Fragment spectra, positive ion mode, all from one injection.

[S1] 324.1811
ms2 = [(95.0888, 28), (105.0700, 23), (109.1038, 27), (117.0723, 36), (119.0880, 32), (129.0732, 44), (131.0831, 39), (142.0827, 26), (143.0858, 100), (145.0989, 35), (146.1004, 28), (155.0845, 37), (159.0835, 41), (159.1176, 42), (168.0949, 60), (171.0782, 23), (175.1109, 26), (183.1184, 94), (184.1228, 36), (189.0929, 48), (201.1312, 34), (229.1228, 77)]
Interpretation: Likely formula C17H22O5 ([M+NH4]+, ion C17H26NO5+). RT 4.6 min.

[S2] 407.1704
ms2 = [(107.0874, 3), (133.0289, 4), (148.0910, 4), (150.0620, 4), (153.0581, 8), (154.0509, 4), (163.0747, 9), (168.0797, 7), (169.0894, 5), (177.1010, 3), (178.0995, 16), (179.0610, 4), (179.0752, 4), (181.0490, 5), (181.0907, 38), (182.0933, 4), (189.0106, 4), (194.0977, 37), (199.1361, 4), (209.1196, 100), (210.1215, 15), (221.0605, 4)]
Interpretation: Tentative formulas, best first: C20H25F2N4OS+, score 0.83. The first would be C20H24F2N4OS as [M+H]+. Under C20H25F2N4OS+: assigned ions: 179.0752 C5H12FN4S+, 178.0995 C6H16N3OS+, 168.0797 C12H10N+, 148.0910 C5H14N3S+. RT 4.8 min.

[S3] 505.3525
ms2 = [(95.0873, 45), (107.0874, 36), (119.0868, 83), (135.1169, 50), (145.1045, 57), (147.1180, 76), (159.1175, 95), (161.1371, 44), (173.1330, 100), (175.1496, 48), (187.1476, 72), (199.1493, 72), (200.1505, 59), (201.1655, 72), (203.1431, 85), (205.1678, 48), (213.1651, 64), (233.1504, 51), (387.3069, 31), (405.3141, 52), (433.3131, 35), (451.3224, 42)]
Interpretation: Composition C30H49O6+; not identified further. RT 4.9 min.

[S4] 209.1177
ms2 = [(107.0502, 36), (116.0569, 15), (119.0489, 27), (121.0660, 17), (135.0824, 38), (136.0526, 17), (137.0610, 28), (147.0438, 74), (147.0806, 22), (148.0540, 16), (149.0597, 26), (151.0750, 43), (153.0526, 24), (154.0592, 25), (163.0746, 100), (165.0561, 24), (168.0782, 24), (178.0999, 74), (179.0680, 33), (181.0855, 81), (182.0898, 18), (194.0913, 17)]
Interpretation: Likely formula C12H16O3 ([M+H]+, ion C12H17O3+). RT 5.0 min.
Ranked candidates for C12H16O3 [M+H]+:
24% Isoelemicin, CC=Cc1cc(OC)c(OC)c(OC)c1
17% alpha-Asarone, CC=Cc1cc(OC)c(OC)cc1OC
59% none of these
Peak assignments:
m/z 107.0502 C7H7O+ loss of C5H10O2
m/z 119.0489 C8H7O+ loss of C4H10O2
m/z 147.0438 C9H7O2+ loss of C3H10O
m/z 147.0806 C10H11O+ loss of C2H6O2
m/z 149.0597 C9H9O2+ loss of C3H8O
m/z 151.0750 C9H11O2+ loss of C3H6O
m/z 163.0746 C10H11O2+ loss of C2H6O
m/z 181.0855 C10H13O3+ loss of C2H4

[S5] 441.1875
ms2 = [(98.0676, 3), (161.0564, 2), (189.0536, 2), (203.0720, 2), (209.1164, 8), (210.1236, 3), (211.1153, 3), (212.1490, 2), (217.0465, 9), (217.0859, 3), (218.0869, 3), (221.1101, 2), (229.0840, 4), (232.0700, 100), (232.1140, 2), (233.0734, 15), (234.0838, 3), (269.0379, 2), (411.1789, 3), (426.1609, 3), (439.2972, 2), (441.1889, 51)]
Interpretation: Likely formula C23H30O7 ([M+Na]+, ion C23H30NaO7+). RT 5.0 min.
Ranked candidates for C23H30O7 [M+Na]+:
15% COc1cc(CC(C)Oc2c(OC)cc(C=CCO)cc2OC)cc(OC)c1OC
85% none of these
Peak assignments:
m/z 209.1164 C12H17O3+
m/z 217.0465 C10H10NaO4+
m/z 441.1889 C23H30NaO7+ (precursor)

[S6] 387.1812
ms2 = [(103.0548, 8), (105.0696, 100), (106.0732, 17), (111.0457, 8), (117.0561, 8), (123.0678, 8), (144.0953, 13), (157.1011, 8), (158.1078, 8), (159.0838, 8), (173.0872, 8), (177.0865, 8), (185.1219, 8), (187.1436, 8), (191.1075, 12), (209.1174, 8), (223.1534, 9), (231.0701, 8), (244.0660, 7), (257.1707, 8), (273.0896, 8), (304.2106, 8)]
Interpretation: Likely formula C22H26O6 ([M+H]+, ion C22H27O6+). This scan alone may not settle the call. RT 5.0 min.
Ranked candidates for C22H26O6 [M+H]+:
46% Cc1ccc(C2OC3COC(c4ccc(C)cc4)OC3C(C(O)CO)O2)cc1
5% Cc1ccc(C2OCC(C3OC(c4ccc(C)cc4)OC3C(O)CO)O2)cc1
3% Cc1ccc(C2OCC(C(O)C(O)C3COC(c4ccc(C)cc4)O3)O2)cc1
46% none of these
Peak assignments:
m/z 103.0548 C8H7+
m/z 105.0696 C8H9+
m/z 157.1011 C12H13+
m/z 191.1075 C12H15O2+ loss of C10H12O4
m/z 209.1174 C12H17O3+ loss of C10H10O3
m/z 273.0896 C19H13O2+ loss of C3H14O4

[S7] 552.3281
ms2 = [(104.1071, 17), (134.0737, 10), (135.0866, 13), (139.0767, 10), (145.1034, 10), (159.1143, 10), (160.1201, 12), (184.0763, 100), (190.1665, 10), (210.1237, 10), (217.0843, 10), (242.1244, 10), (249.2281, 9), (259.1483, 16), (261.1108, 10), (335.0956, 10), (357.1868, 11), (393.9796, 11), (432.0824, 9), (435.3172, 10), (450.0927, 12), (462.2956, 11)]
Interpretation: Best ion formula, uncertain: C26H51NO9P+. RT 5.0 min.
Peak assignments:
m/z 104.1071 C5H14NO+
m/z 184.0763 C12H10NO+
m/z 210.1237 C8H21NO3P+
m/z 259.1483 C20H19+
m/z 462.2956 C23H45NO6P+ loss of C3H6O3

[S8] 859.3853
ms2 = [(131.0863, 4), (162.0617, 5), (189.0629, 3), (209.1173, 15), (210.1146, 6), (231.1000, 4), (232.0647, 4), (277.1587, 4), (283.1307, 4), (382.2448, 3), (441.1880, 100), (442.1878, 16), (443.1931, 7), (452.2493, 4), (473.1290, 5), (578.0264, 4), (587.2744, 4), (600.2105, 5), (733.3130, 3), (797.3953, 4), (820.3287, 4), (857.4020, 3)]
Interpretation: Composition C46H60NaO14+; not identified further. This scan alone may not settle the call. RT 5.1 min.
Peak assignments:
m/z 209.1173 C12H17O3+
m/z 277.1587 C20H21O+
m/z 587.2744 C37H40NaO5+

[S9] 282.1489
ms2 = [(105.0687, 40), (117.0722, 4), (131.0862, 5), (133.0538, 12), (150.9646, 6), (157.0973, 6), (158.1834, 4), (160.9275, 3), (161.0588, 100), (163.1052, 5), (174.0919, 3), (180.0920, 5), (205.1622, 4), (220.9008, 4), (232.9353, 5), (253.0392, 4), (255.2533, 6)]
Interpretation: Best ion formula, uncertain: C18H20NO2+. RT 5.1 min.
Peak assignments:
m/z 105.0687 C8H9+ loss of C10H11NO2
m/z 131.0862 C10H11+ loss of C8H9NO2
m/z 161.0588 C10H9O2+ loss of C8H11N

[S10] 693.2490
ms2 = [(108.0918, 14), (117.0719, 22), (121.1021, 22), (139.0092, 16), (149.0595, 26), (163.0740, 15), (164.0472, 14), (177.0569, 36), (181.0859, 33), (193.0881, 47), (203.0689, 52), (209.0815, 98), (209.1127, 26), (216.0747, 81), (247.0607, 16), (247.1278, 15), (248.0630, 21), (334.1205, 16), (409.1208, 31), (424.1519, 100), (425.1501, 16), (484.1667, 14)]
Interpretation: By mass alone: 121.1021 C9H13+. RT 5.1 min.

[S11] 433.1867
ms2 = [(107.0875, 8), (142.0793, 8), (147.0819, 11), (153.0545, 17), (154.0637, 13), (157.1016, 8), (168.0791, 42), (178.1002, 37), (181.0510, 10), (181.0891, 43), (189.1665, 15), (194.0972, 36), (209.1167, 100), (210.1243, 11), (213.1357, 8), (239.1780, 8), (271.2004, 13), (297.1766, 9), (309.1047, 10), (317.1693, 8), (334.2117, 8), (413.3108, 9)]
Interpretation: Best ion formula, uncertain: C23H29O8+. Another ion of the same compound would help confirm this. RT 5.1 min.

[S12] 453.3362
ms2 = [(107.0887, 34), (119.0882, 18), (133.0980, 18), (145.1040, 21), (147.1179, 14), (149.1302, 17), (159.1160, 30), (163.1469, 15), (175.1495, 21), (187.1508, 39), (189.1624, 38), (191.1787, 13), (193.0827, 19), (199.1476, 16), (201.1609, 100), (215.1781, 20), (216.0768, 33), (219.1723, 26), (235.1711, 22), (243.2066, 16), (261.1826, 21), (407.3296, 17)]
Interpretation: Composition C30H45O3+; not identified further. Some main peaks are unassigned, so the spectrum may be mixed. RT 5.2 min.

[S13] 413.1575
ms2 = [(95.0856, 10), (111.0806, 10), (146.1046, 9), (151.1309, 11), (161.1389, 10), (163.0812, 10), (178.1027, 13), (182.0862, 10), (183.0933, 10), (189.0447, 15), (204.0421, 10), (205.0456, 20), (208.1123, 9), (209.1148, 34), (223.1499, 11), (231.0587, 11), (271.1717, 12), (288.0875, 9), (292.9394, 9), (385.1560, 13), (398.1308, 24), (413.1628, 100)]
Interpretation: By mass alone: 161.1389 C6H17N4O+, 95.0856 C7H11+. RT 5.3 min.

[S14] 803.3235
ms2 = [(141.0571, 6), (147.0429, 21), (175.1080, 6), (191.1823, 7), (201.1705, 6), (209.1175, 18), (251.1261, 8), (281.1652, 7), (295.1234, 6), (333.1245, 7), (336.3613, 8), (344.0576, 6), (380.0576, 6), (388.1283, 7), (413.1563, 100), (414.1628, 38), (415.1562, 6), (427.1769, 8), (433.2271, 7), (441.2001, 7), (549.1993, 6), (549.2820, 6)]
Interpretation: Likely formula C21H26O7 ([2M+Na]+, ion C42H52NaO14+). Likely class: Benzene and substituted derivatives. Another ion of the same compound would help confirm this. RT 5.3 min.
Peak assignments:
m/z 147.0429 C9H7O2+
m/z 175.1080 C10H16NaO+
m/z 209.1175 C12H17O3+
m/z 433.2271 C17H37O12+
m/z 441.2001 C27H30NaO4+
m/z 549.1993 C27H33O12+

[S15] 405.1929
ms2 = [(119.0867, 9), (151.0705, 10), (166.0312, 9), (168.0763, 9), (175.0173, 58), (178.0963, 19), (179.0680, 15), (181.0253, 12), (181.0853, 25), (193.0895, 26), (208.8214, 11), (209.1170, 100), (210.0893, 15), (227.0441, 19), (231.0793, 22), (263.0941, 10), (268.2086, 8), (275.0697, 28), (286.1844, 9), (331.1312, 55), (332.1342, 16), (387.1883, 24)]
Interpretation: Not annotated. RT 5.3 min.

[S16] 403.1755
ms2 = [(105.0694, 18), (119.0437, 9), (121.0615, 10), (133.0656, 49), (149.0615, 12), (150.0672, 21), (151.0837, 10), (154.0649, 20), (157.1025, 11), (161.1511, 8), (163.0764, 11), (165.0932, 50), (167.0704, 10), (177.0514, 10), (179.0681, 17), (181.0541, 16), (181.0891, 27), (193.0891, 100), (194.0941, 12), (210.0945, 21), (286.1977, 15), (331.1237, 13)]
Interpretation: Likely formula C22H26O7 ([M+H]+, ion C22H27O7+). Some main peaks are unassigned, so the spectrum may be mixed. RT 5.4 min.

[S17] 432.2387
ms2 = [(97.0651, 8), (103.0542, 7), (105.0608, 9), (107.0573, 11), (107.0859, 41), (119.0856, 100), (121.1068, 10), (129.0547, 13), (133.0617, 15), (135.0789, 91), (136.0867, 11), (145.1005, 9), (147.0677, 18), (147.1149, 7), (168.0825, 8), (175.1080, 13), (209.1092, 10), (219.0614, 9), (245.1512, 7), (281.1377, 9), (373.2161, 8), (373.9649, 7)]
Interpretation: By mass alone: 119.0856 C9H11+, 107.0859 C8H11+, 103.0542 C8H7+. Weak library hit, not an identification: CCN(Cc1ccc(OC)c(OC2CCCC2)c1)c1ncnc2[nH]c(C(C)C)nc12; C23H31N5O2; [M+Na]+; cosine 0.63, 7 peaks. RT 5.4 min.

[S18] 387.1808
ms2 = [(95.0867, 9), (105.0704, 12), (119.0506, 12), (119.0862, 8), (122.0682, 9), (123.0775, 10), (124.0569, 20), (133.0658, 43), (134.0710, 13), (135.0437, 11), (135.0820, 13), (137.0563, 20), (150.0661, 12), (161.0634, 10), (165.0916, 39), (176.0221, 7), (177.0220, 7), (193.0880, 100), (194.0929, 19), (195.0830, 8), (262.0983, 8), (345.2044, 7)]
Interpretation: Likely formula C22H26O6 ([M+H]+, ion C22H27O6+). Some main peaks are unassigned, so the spectrum may be mixed. RT 5.6 min.

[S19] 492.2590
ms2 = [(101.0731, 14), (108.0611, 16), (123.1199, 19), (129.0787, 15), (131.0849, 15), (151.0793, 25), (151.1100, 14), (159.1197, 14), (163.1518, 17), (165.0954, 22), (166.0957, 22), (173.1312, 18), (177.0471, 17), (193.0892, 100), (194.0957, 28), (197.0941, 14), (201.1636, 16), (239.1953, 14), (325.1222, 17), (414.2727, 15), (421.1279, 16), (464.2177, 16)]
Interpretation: Best ion formula, uncertain: C26H38NO8+. RT 5.6 min.
Peak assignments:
m/z 131.0849 C10H11+
m/z 151.1100 C10H15O+
m/z 173.1312 C13H17+
m/z 194.0957 C14H12N+
m/z 197.0941 C14H13O+
m/z 201.1636 C15H21+

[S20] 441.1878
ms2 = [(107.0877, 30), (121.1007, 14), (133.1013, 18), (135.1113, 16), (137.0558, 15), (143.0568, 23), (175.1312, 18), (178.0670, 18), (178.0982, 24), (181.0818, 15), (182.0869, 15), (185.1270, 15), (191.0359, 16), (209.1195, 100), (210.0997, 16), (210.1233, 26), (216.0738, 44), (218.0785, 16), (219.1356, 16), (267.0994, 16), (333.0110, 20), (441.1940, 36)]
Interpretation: By mass alone: 135.1113 C5H15N2O2+, 133.1013 C10H13+, 121.1007 C9H13+. RT 5.6 min.

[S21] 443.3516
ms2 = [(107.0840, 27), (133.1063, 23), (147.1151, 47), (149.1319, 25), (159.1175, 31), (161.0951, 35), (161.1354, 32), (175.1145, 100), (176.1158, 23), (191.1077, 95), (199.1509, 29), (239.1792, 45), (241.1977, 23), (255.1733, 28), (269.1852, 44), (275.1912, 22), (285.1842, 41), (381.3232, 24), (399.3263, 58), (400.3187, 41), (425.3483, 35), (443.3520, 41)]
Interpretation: Best ion formula, uncertain: C29H47O3+. RT 5.7 min.

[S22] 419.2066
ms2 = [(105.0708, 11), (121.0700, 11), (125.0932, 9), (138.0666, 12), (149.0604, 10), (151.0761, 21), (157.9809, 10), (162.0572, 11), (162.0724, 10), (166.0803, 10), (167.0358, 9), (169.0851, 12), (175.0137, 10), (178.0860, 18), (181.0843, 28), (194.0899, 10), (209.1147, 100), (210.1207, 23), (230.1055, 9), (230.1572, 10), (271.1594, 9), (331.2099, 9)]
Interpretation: Likely formula C23H30O7 ([M+H]+, ion C23H31O7+). Some main peaks are unassigned, so the spectrum may be mixed. RT 5.7 min.

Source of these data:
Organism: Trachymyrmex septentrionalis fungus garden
Acquired on: maXis
Material: fungus garden
Method: C18 UHPLC, maXis Q-TOF ESI
Extract: DCM:MeOH 2:1
Data set: 20180213 NSF FGA metadata MassIVE
